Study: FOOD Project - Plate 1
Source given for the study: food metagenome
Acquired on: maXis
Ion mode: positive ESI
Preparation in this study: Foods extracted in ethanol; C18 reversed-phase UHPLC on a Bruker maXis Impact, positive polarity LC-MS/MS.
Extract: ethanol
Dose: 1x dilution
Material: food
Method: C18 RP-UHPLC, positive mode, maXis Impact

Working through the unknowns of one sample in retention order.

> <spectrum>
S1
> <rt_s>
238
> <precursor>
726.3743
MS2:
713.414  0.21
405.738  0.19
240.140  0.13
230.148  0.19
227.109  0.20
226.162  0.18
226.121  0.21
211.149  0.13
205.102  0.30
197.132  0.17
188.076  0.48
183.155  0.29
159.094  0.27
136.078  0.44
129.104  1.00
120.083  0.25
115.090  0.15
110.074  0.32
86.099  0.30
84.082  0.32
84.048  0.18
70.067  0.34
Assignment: Small ions: 84.082 C5H10N+. No confident formula. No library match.

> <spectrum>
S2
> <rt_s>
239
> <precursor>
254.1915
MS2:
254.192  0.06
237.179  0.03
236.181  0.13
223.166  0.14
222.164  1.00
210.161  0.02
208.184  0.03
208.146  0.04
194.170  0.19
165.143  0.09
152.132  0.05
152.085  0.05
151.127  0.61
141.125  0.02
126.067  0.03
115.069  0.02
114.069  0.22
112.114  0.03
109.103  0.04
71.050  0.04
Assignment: Losses from the precursor: H2O to 236.181, CH4O to 222.164, C2H4O2 to 194.170. No confident formula. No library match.

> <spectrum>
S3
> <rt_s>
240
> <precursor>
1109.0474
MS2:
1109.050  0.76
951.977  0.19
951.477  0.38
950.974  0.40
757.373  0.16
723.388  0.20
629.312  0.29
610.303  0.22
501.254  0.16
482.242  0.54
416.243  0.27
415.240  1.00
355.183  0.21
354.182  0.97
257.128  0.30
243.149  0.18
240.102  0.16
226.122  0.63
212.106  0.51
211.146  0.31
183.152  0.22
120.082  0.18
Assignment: No confident formula. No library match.

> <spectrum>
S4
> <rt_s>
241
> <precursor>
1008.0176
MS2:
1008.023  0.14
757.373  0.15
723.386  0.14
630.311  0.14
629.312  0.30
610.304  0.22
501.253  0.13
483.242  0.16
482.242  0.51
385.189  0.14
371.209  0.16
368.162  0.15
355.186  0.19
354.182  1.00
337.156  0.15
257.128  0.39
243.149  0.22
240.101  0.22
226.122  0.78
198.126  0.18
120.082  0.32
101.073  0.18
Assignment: No confident formula. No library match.

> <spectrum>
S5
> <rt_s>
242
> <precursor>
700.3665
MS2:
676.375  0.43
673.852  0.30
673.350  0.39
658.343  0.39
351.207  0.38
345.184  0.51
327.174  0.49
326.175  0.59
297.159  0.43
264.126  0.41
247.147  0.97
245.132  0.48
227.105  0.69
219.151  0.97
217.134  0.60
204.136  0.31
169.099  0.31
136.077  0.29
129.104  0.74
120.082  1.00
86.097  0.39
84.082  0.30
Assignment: Small ions: 129.104 C6H13N2O+, 120.082 C8H10N+, 86.097 C5H12N+, 84.082 C5H10N+. Tentative formulas, best first: C37H49F3N5O5+, score 0.13. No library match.

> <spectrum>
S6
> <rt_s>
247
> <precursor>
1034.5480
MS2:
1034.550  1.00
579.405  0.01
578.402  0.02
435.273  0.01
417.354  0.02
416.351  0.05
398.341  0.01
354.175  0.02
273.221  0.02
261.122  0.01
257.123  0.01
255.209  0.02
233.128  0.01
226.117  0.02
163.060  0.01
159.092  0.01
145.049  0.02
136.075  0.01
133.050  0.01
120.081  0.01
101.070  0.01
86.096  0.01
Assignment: Likely Tomatine, CC1CCC2(NC1)OC1CC3C4CCC5CC(OC6OC(CO)C(OC7OC(CO)C(O)C(OC8OCC(O)C(O)C8O)C7OC7OC(CO)C(O)C(O)C7O)C(O)C6O)CCC5(C)C4CCC3(C)C1C2C or a close isomer (C50H83NO21, [M+H]+).
Structure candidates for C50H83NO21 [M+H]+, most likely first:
  83% Tomatine, CC1CCC2(NC1)OC1CC3C4CCC5CC(OC6OC(CO)C(OC7OC(CO)C(O)C(OC8OCC(O)C(O)C8O)C7OC7OC(CO)C(O)C(O)C7O)C(O)C6O)CCC5(C)C4CCC3(C)C1C2C
  4% CC1CCC2(NC1)OC1CC3C4CCC5CC(OC6OC(CO)C(OC7OC(CO)C(OC8OCC(O)C(O)C8O)C(O)C7OC7OC(CO)C(O)C(O)C7O)C(O)C6O)CCC5(C)C4CCC3(C)C1C2C
  13% other
Fragment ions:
  m/z 86.096 C5H12N+
  m/z 120.081 C8H10N+
  m/z 133.050 C5H9O4+
  m/z 136.075 C8H10NO+
  m/z 145.049 C6H9O4+
  m/z 163.060 C6H11O5+
  m/z 255.209 C19H27+
  m/z 257.123 C9H21O8+
  m/z 273.221 C19H29O+
  m/z 354.175 C14H28NO9+
  m/z 398.341 C27H44NO+
  m/z 416.351 C27H46NO2+
  m/z 435.273 C25H39O6+
  m/z 578.402 C33H56NO7+
  m/z 1034.550 C50H84NO21+ precursor

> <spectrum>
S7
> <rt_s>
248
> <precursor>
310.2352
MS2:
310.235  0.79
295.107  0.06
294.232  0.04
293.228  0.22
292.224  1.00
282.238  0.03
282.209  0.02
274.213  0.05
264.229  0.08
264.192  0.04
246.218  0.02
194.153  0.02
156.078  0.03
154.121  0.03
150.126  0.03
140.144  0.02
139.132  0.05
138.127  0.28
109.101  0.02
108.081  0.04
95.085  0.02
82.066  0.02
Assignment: Losses from the precursor: H2O to 292.224. Tentative formulas, best first: C16H33NNaO3+, score 0.17. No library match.

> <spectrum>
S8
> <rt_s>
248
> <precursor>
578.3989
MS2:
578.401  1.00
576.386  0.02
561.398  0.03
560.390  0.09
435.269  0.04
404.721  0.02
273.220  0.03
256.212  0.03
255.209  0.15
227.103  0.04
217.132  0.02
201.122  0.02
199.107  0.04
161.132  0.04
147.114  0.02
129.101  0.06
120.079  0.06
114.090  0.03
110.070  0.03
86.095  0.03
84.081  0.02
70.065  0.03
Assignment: Losses from the precursor: H2O to 560.390. Small ions: 86.095 C5H12N+, 84.081 C5H10N+, 70.065 C4H8N+. No confident formula. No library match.
